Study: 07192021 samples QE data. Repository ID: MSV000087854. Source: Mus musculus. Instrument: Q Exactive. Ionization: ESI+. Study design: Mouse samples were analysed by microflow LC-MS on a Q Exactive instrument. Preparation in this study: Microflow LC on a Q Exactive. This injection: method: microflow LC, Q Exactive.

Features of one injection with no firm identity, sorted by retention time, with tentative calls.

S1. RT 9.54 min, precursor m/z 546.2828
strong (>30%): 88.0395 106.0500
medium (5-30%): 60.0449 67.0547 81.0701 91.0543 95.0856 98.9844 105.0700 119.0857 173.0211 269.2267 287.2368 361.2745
A weak lead: LPS 20:4, C26H44NO9P, [M+H]+.
Assigned peaks: m/z 60.0449 C2H6NO+; m/z 67.0547 C5H7+; m/z 81.0701 C6H9+; m/z 88.0395 C3H6NO2+; m/z 91.0543 C7H7+; m/z 95.0856 C7H11+; m/z 98.9844 H4O4P+; m/z 105.0700 C8H9+; m/z 106.0500 C3H8NO3+; m/z 119.0857 C9H11+; m/z 173.0211 C3H10O6P+; m/z 269.2267 C20H29+; m/z 287.2368 C20H31O+; m/z 361.2745 C23H37O3+

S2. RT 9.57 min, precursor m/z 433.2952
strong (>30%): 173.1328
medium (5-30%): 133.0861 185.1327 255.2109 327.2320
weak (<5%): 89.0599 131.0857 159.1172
[M+H]+ of C26H40O5; best candidate, uncertain: CC(C)c1ccc2c(c1)CCC1C(C)(C(=O)OCCOCCOCCO)CCCC21C. Likely class: Prenol lipids.
Chance of each structure for C26H40O5 [M+H]+: CC(C)c1ccc2c(c1)CCC1C(C)(C(=O)OCCOCCOCCO)CCCC21C, p=0.69; not listed, p=0.31
Assigned peaks: m/z 159.1172 C12H15+; m/z 173.1328 C13H17+; m/z 185.1327 C14H17+; m/z 255.2109 C19H27+; m/z 327.2320 C22H31O2+

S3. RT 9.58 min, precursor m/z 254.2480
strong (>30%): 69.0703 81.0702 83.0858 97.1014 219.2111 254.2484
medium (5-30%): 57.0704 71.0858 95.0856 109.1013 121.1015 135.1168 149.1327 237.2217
C16H32NO+; most likely C16H31NO as [M+H]+. No structure assigned. Likely class: Fatty Acyls.
Assigned peaks: m/z 57.0704 C4H9+; m/z 69.0703 C5H9+; m/z 71.0858 C5H11+; m/z 81.0702 C6H9+; m/z 83.0858 C6H11+; m/z 95.0856 C7H11+; m/z 97.1014 C7H13+; m/z 109.1013 C8H13+; m/z 121.1015 C9H13+; m/z 135.1168 C10H15+; m/z 219.2111 C16H27+ loss of H2O + NH3; m/z 237.2217 C16H29O+ loss of NH3; m/z 254.2484 C16H32NO+ (precursor)

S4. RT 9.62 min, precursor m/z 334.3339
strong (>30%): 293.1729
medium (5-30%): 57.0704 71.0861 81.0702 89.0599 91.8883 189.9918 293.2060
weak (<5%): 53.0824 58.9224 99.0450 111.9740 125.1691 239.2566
Not annotated.

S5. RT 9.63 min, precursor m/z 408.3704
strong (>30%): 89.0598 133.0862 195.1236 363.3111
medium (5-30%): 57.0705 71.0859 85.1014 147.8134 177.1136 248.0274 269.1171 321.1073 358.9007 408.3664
Tentatively 2-[2-[2-(2-tetradecoxyethoxy)ethoxy]ethoxy]ethanol, CCCCCCCCCCCCCCOCCOCCOCCOCCO or a related isomer (C22H46O5, [M+NH4]+). Likely class: Organooxygen compounds.
Chance of each structure for C22H46O5 [M+NH4]+: 2-[2-[2-(2-tetradecoxyethoxy)ethoxy]ethoxy]ethanol, CCCCCCCCCCCCCCOCCOCCOCCOCCO, p=0.69; not listed, p=0.31
Assigned peaks: m/z 57.0705 C4H9+; m/z 71.0859 C5H11+; m/z 85.1014 C6H13+; m/z 195.1236 C8H19O5+; m/z 363.3111 C20H43O5+ loss of C2H7N; m/z 408.3664 C22H50NO5+ (precursor)

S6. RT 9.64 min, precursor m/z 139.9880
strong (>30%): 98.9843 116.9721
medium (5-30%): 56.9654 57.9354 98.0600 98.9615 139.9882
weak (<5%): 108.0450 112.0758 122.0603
Reads as inorganic or metal-containing ion.

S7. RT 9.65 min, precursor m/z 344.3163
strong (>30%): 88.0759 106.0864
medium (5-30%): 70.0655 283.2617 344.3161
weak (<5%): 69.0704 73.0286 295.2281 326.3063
Likely N,N-bis(2-hydroxyethyl)hexadecanamide, CCCCCCCCCCCCCCCC(=O)N(CCO)CCO or a close isomer (C20H41NO3, [M+H]+). Likely class: Fatty Acyls.
Chance of each structure for C20H41NO3 [M+H]+: N,N-bis(2-hydroxyethyl)hexadecanamide, CCCCCCCCCCCCCCCC(=O)N(CCO)CCO, p=0.77; not listed, p=0.23
Assigned peaks: m/z 70.0655 C4H8N+; m/z 88.0759 C4H10NO+; m/z 106.0864 C4H12NO2+; m/z 326.3063 C20H40NO2+ loss of H2O; m/z 344.3161 C20H42NO3+ (precursor)

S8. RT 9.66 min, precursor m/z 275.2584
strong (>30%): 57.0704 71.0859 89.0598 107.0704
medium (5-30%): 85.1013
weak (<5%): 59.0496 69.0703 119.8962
Likely 2-(2-dodecoxyethoxy)ethanol, CCCCCCCCCCCCOCCOCCO or a close isomer (C16H34O3, [M+H]+). Likely class: Organooxygen compounds.
Chance of each structure for C16H34O3 [M+H]+: 2-(2-dodecoxyethoxy)ethanol, CCCCCCCCCCCCOCCOCCO, p=0.77; not listed, p=0.23
Assigned peaks: m/z 57.0704 C4H9+; m/z 59.0496 C3H7O+; m/z 69.0703 C5H9+; m/z 71.0859 C5H11+; m/z 85.1013 C6H13+; m/z 107.0704 C4H11O3+

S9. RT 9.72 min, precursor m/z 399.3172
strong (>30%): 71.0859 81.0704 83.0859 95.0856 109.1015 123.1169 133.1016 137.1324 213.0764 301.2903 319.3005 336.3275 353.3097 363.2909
No confident match or formula.

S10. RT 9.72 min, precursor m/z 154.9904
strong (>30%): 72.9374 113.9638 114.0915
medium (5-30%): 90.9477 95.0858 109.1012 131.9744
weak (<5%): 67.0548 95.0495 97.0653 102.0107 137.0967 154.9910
Reads as iron adduct ion (FeC4H7N2O+).

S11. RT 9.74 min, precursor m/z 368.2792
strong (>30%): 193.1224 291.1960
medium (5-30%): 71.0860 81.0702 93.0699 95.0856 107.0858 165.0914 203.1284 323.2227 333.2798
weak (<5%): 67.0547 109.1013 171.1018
Best ion formula, uncertain: C21H38NO4+.
Assigned peaks: m/z 67.0547 C5H7+; m/z 71.0860 C5H11+; m/z 81.0702 C6H9+; m/z 93.0699 C7H9+; m/z 95.0856 C7H11+; m/z 107.0858 C8H11+; m/z 109.1013 C8H13+; m/z 165.0914 C10H13O2+; m/z 171.1018 C9H15O3+; m/z 193.1224 C12H17O2+; m/z 203.1284 C10H19O4+; m/z 291.1960 C18H27O3+ loss of C3H11NO; m/z 323.2227 C19H31O4+ loss of C2H7N

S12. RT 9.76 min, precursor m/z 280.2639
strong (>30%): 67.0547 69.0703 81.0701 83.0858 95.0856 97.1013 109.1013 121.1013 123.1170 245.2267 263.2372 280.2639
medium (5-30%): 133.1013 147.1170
A weak lead: FA 18:2 amide, C18H33NO, [M+H]+.
Assigned peaks: m/z 67.0547 C5H7+; m/z 69.0703 C5H9+; m/z 81.0701 C6H9+; m/z 83.0858 C6H11+; m/z 95.0856 C7H11+; m/z 97.1013 C7H13+; m/z 109.1013 C8H13+; m/z 121.1013 C9H13+; m/z 123.1170 C9H15+; m/z 133.1013 C10H13+; m/z 147.1170 C11H15+; m/z 245.2267 C18H29+ loss of H2O + NH3; m/z 263.2372 C18H31O+ loss of NH3; m/z 280.2639 C18H34NO+ (precursor)

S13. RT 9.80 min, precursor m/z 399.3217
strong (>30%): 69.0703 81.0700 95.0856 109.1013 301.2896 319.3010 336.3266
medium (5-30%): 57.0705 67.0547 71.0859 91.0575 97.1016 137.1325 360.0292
Formula candidates: C22H43N2O4+ (score 0.47, explains 75%).

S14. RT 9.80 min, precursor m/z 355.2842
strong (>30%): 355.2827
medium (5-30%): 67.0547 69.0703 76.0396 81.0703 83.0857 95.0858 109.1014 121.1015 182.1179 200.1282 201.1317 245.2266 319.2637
C21H39O4+; most likely C21H38O4 as [M+H]+. No structure assigned. Likely class: Fatty Acyls.
Assigned peaks: m/z 67.0547 C5H7+; m/z 69.0703 C5H9+; m/z 81.0703 C6H9+; m/z 83.0857 C6H11+; m/z 95.0858 C7H11+; m/z 109.1014 C8H13+; m/z 121.1015 C9H13+; m/z 245.2266 C18H29+; m/z 319.2637 C21H35O2+ loss of 2 H2O; m/z 355.2827 C21H39O4+ (precursor)

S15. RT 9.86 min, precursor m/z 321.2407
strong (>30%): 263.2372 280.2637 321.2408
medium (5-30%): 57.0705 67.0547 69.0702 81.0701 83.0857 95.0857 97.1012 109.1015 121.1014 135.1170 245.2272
C18H34NaO3+; most likely C18H34O3 as [M+Na]+. No structure assigned. Likely class: Fatty Acyls. This ion alone may not settle the call.
Assigned peaks: m/z 57.0705 C4H9+; m/z 67.0547 C5H7+; m/z 69.0702 C5H9+; m/z 81.0701 C6H9+; m/z 83.0857 C6H11+; m/z 95.0857 C7H11+; m/z 97.1012 C7H13+; m/z 109.1015 C8H13+; m/z 121.1014 C9H13+; m/z 135.1170 C10H15+; m/z 245.2272 C18H29+ loss of H5NaO3; m/z 263.2372 C18H31O+ loss of H3NaO2; m/z 321.2408 C18H34NaO3+ (precursor)

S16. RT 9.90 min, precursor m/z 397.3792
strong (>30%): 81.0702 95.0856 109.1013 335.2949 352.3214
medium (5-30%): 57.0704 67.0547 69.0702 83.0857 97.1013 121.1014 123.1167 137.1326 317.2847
Best ion formula, uncertain: C24H49N2O2+. This ion alone may not settle the call.
Assigned peaks: m/z 57.0704 C4H9+; m/z 67.0547 C5H7+; m/z 69.0702 C5H9+; m/z 81.0702 C6H9+; m/z 83.0857 C6H11+; m/z 95.0856 C7H11+; m/z 97.1013 C7H13+; m/z 109.1013 C8H13+; m/z 121.1014 C9H13+; m/z 123.1167 C9H15+; m/z 137.1326 C10H17+; m/z 352.3214 C22H42NO2+ loss of C2H7N

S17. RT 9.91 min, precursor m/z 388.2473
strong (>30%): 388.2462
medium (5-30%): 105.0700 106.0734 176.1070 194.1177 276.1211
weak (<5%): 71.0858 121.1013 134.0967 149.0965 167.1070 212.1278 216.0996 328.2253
Best ion formula, uncertain: C21H35NNaO4+.
Assigned peaks: m/z 71.0858 C5H11+; m/z 105.0700 C8H9+; m/z 121.1013 C9H13+; m/z 134.0967 C9H12N+; m/z 149.0965 C10H13O+; m/z 167.1070 C10H15O2+; m/z 176.1070 C11H14NO+; m/z 194.1177 C11H16NO2+; m/z 212.1278 C11H18NO3+; m/z 216.0996 C11H15NNaO2+; m/z 276.1211 C13H19NNaO4+; m/z 328.2253 C19H31NNaO2+ loss of C2H4O2; m/z 388.2462 C21H35NNaO4+ (precursor)

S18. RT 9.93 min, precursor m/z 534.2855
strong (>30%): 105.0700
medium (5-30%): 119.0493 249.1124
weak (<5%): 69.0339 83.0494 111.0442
Formula candidates: C32H40NO6+ (score 0.84, explains 100%). Assuming C32H40NO6+: fragment formulas: 249.1124 C14H17O4+, 119.0493 C8H7O+, 105.0700 C8H9+.

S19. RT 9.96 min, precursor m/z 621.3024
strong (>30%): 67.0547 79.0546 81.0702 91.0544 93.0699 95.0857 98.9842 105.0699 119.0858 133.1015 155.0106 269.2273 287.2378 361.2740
A weak lead: LPI 20:4, C29H49O12P, [M+H]+.
Assigned peaks: m/z 67.0547 C5H7+; m/z 79.0546 C6H7+; m/z 81.0702 C6H9+; m/z 91.0544 C7H7+; m/z 93.0699 C7H9+; m/z 95.0857 C7H11+; m/z 98.9842 H4O4P+; m/z 105.0699 C8H9+; m/z 119.0858 C9H11+; m/z 133.1015 C10H13+; m/z 155.0106 C3H8O5P+; m/z 269.2273 C20H29+; m/z 287.2378 C20H31O+; m/z 361.2740 C23H37O3+

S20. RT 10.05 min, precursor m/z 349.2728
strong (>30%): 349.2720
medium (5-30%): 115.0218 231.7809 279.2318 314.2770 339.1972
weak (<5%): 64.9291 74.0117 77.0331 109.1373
Best ion formula, uncertain: C20H38NaO3+. This ion alone may not settle the call.

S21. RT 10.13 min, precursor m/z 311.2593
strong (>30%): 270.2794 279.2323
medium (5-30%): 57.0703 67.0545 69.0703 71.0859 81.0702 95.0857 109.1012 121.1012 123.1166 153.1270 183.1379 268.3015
Best ion formula, uncertain: C19H35O3+. This scan alone may not settle the call.
Assigned peaks: m/z 57.0703 C4H9+; m/z 67.0545 C5H7+; m/z 69.0703 C5H9+; m/z 71.0859 C5H11+; m/z 81.0702 C6H9+; m/z 95.0857 C7H11+; m/z 109.1012 C8H13+; m/z 121.1012 C9H13+; m/z 123.1166 C9H15+; m/z 153.1270 C10H17O+; m/z 183.1379 C11H19O2+; m/z 279.2323 C18H31O2+ loss of CH4O

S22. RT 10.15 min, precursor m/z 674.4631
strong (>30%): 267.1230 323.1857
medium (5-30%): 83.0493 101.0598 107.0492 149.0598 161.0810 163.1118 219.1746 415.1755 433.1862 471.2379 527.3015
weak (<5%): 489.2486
[M+NH4]+ of C39H60O8, probably CC(C)(C)c1cc(CCC(=O)OCC(CO)(CO)COC(=O)CCc2cc(C(C)(C)C)c(O)c(C(C)(C)C)c2)cc(C(C)(C)C)c1O. Likely class: Benzene and substituted derivatives.
Chance of each structure for C39H60O8 [M+NH4]+: CC(C)(C)c1cc(CCC(=O)OCC(CO)(CO)COC(=O)CCc2cc(C(C)(C)C)c(O)c(C(C)(C)C)c2)cc(C(C)(C)C)c1O, p=0.77; not listed, p=0.23
Assigned peaks: m/z 83.0493 C5H7O+; m/z 101.0598 C5H9O2+; m/z 107.0492 C7H7O+ hydroxybenzyl; m/z 149.0598 C9H9O2+; m/z 161.0810 C7H13O4+; m/z 163.1118 C11H15O+; m/z 219.1746 C15H23O+ (*Cc1cc(C(C)(C)C)c(O)c(C(C)(C)C)c1); m/z 267.1230 C14H19O5+; m/z 323.1857 C18H27O5+; m/z 433.1862 C23H29O8+; m/z 489.2486 C27H37O8+

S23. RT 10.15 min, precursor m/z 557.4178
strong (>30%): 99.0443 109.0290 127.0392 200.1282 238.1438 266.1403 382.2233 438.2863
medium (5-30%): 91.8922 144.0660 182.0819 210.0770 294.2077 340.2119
Unassigned.

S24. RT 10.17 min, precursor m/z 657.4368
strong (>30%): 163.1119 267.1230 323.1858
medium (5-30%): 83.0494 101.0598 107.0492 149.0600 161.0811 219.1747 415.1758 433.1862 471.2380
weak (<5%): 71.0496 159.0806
[M+H]+ of C39H60O8; best candidate, uncertain: CC(C)(C)c1cc(CCC(=O)OCC(CO)(CO)COC(=O)CCc2cc(C(C)(C)C)c(O)c(C(C)(C)C)c2)cc(C(C)(C)C)c1O. Likely class: Benzene and substituted derivatives.
Chance of each structure for C39H60O8 [M+H]+: CC(C)(C)c1cc(CCC(=O)OCC(CO)(CO)COC(=O)CCc2cc(C(C)(C)C)c(O)c(C(C)(C)C)c2)cc(C(C)(C)C)c1O, p=0.62; CC(C)(C)c1cc(CCC(=O)OCC(C)(COC(=O)CCc2cc(C(C)(C)C)c(O)c(C(C)(C)C)c2)C(O)O)cc(C(C)(C)C)c1O, p=0.07; not listed, p=0.31
Assigned peaks: m/z 71.0496 C4H7O+; m/z 83.0494 C5H7O+; m/z 101.0598 C5H9O2+; m/z 107.0492 C7H7O+; m/z 149.0600 C9H9O2+; m/z 159.0806 C11H11O+; m/z 161.0811 C7H13O4+; m/z 163.1119 C11H15O+; m/z 219.1747 C15H23O+; m/z 267.1230 C14H19O5+; m/z 323.1858 C18H27O5+; m/z 415.1758 C23H27O7+; m/z 433.1862 C23H29O8+; m/z 471.2380 C27H35O7+

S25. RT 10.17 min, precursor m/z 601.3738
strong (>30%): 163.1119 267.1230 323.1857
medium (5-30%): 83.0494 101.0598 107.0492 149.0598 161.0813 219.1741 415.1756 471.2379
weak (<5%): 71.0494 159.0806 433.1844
Best ion formula, uncertain: C35H53O8+.
Chance of each structure for C35H52O8 [M+H]+: CC(C)(C)c1cc(CCC(=O)OCC(CO)(CO)COC(=O)CCc2cc(C(C)(C)C)c(O)c(C(C)(C)C)c2)ccc1O (in silico), p=0.16; not listed, p=0.84
Assigned peaks: m/z 71.0494 C4H7O+; m/z 83.0494 C5H7O+; m/z 101.0598 C5H9O2+; m/z 107.0492 C7H7O+; m/z 149.0598 C9H9O2+; m/z 159.0806 C11H11O+; m/z 161.0813 C7H13O4+; m/z 163.1119 C11H15O+; m/z 219.1741 C15H23O+; m/z 267.1230 C14H19O5+; m/z 323.1857 C18H27O5+; m/z 415.1756 C23H27O7+; m/z 471.2379 C27H35O7+

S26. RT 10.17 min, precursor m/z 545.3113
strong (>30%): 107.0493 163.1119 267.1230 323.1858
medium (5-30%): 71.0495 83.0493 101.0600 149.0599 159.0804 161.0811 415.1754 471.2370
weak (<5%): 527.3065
[M+H]+ of C31H44O8, probably CC(C)(C)c1cc(CCC(=O)OCC(CO)(CO)COC(=O)CCc2ccc(O)c(C(C)(C)C)c2)ccc1O. Likely class: Benzene and substituted derivatives.
Chance of each structure for C31H44O8 [M+H]+: CC(C)(C)c1cc(CCC(=O)OCC(CO)(CO)COC(=O)CCc2ccc(O)c(C(C)(C)C)c2)ccc1O, p=0.72; not listed, p=0.28
Assigned peaks: m/z 71.0495 C4H7O+; m/z 83.0493 C5H7O+; m/z 101.0600 C5H9O2+; m/z 107.0493 C7H7O+ hydroxybenzyl; m/z 149.0599 C9H9O2+; m/z 159.0804 C11H11O+; m/z 161.0811 C7H13O4+; m/z 163.1119 C11H15O+ (*Cc1ccc(O)c(C(C)(C)C)c1); m/z 267.1230 C14H19O5+; m/z 323.1858 C18H27O5+ (*CC(CO)(CO)COC(=O)CCc1ccc(O)c(C(C)(C)C)c1); m/z 415.1754 C23H27O7+; m/z 471.2370 C27H35O7+ loss of C4H10O

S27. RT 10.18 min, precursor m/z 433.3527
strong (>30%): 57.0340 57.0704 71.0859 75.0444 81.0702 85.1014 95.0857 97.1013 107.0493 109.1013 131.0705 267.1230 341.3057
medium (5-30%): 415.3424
Tentatively 3-(2,3-Dihydroxypropoxy)-2-hydroxypropyl stearate, CCCCCCCCCCCCCCCCCC(=O)OCC(O)COCC(O)CO or a related isomer (C24H48O6, [M+H]+). Likely class: Glycerolipids.
Chance of each structure for C24H48O6 [M+H]+: 3-(2,3-Dihydroxypropoxy)-2-hydroxypropyl stearate, CCCCCCCCCCCCCCCCCC(=O)OCC(O)COCC(O)CO, p=0.58; [2-(2,3-dihydroxypropoxy)-3-hydroxypropyl] octadecanoate, CCCCCCCCCCCCCCCCCC(=O)OCC(CO)OCC(O)CO, p=0.07; CCCCCCCCCCCCCCCCCC(=O)OC(CO)COCC(O)CO, p=0.06; CC(C)CCCCCCCCCCCCCCC(=O)OCC(O)COCC(O)CO, p=0.03; not listed, p=0.26
Assigned peaks: m/z 57.0340 C3H5O+; m/z 57.0704 C4H9+; m/z 71.0859 C5H11+; m/z 75.0444 C3H7O2+; m/z 81.0702 C6H9+; m/z 85.1014 C6H13+; m/z 95.0857 C7H11+; m/z 97.1013 C7H13+; m/z 107.0493 C7H7O+; m/z 109.1013 C8H13+; m/z 131.0705 C6H11O3+; m/z 341.3057 C21H41O3+ loss of C3H8O3; m/z 415.3424 C24H47O5+ loss of H2O

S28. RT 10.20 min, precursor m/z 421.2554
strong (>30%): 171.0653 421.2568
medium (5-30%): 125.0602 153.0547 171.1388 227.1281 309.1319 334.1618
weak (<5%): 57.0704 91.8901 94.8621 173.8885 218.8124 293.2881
C22H38NaO6+; most likely C22H38O6 as [M+Na]+. No structure assigned.
Assigned peaks: m/z 57.0704 C4H9+; m/z 125.0602 C7H9O2+; m/z 153.0547 C8H9O3+; m/z 171.0653 C8H11O4+; m/z 171.1388 C10H19O2+; m/z 227.1281 C12H19O4+; m/z 309.1319 C14H22NaO6+; m/z 421.2568 C22H38NaO6+ (precursor)

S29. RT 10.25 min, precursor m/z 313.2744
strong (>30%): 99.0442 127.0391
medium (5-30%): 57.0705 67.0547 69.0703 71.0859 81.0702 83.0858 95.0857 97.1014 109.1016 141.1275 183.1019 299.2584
Ion formula C19H37O3+; adduct and structure open.
Assigned peaks: m/z 57.0705 C4H9+; m/z 67.0547 C5H7+; m/z 69.0703 C5H9+; m/z 71.0859 C5H11+; m/z 81.0702 C6H9+; m/z 83.0858 C6H11+; m/z 95.0857 C7H11+; m/z 97.1014 C7H13+; m/z 99.0442 C5H7O2+; m/z 109.1016 C8H13+; m/z 141.1275 C9H17O+; m/z 299.2584 C18H35O3+ loss of CH2
